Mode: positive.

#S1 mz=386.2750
386.2747 591 C17H40NO8+ precursor
342.2204 178
341.2166 821 C15H33O8+ (loss of C2H7N)
177.1121 301
147.1015 607 C7H15O3+
133.0860 855
103.0757 981 C5H11O2+
103.0394 334 C4H7O3+
89.0602 999 C4H9O2+
87.0445 144 C4H7O2+
ID: Tentative composition C17H40NO8+. It comes off at 2.2 min.

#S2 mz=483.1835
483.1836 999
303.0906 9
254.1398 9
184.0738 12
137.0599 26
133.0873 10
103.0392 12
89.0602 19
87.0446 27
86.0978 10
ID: By mass alone: 103.0392 C4H7O3+, 89.0602 C4H9O2+, 87.0446 C4H7O2+. Possible markers: 89.0602 (polyethylene glycol unit). No formula scored well. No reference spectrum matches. It comes off at 2.2 min.

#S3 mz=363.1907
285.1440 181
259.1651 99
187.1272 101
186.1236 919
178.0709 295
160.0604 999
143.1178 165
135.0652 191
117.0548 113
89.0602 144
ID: Precursor loses C6H6 to 285.1440. By mass alone: 117.0548 C5H9O3+, 89.0602 C4H9O2+. No formula scored well. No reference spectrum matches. It comes off at 2.2 min.

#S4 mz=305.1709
301.0054 86
172.1163 108
171.1128 999 C8H15N2O2+
145.1335 39
143.1195 44
139.0390 51 C7H7O3+
135.0652 41 C5H11O4+
128.1071 80 C7H14NO+
89.0602 57 C4H9O2+
83.0861 153 C6H11+
ID: Tentative composition C13H25N2O6+. It comes off at 2.2 min.

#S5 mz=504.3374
504.3372 137 C22H50NO11+ precursor
460.2829 81
459.2794 260 C20H43O11+ (loss of C2H7N)
221.1381 66 C10H21O5+
177.1120 301
134.0892 65
133.0860 885
90.0635 49
89.0602 999 C4H9O2+
87.0446 83 C4H7O2+
ID: Tentatively CCOCCOCCOCCOCCOCCOCCOCCOCCOCCOCCO (C22H46O11, [M+NH4]+). Likely class: Organooxygen compounds. It comes off at 2.3 min.
Possible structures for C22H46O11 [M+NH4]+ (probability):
64% CCOCCOCCOCCOCCOCCOCCOCCOCCOCCOCCO
3% OCCOCCOCCOCCOCCCCOCCOCCOCCOCCOCCO
33% other

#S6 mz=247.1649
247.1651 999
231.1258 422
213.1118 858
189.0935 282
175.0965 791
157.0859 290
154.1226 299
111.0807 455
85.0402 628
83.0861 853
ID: By mass alone: 85.0402 C3H5N2O+, 83.0861 C6H11+. Formula candidates: C11H23N2O4+ (score 0.16, explains 66%). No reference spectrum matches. It comes off at 2.3 min.

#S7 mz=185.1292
185.1288 999 C9H17N2O2+ precursor
167.1067 113
142.1227 328 C8H16NO+ (loss of HNCO)
139.1117 193
125.0598 134 C7H9O2+ (loss of C2H8N2)
123.1170 135
121.1014 387
107.0858 135 C8H11+ (loss of CH6N2O2)
95.0860 116 C7H11+ (loss of C2H6N2O2)
81.0705 201 C6H9+
ID: Tentative composition C9H17N2O2+. The call may need more than this one scan. It comes off at 2.3 min.

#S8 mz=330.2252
330.2269 478 C17H32NO5+ precursor
313.2232 90
228.1957 88 C13H26NO2+
200.1030 122
163.0752 272 C10H11O2+
145.1335 179
143.1179 116
137.0599 132 C8H9O2+
123.1170 195 C9H15+
102.0917 999 C5H12NO+
ID: Tentative composition C17H32NO5+. This scan alone may not settle the call. It comes off at 2.3 min.
Possible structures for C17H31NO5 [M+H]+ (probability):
14% CCOC(=O)CCC(=O)OC1CC(C)(C)N(CCO)C(C)(C)C1 (in silico)
86% other

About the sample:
Listed for the study as a whole: Homo sapiens, environmental samples
Acquired on: Orbitrap (Q-Exactive)
Preparation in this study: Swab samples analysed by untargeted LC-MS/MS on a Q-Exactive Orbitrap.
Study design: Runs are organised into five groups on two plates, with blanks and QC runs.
Material: swab
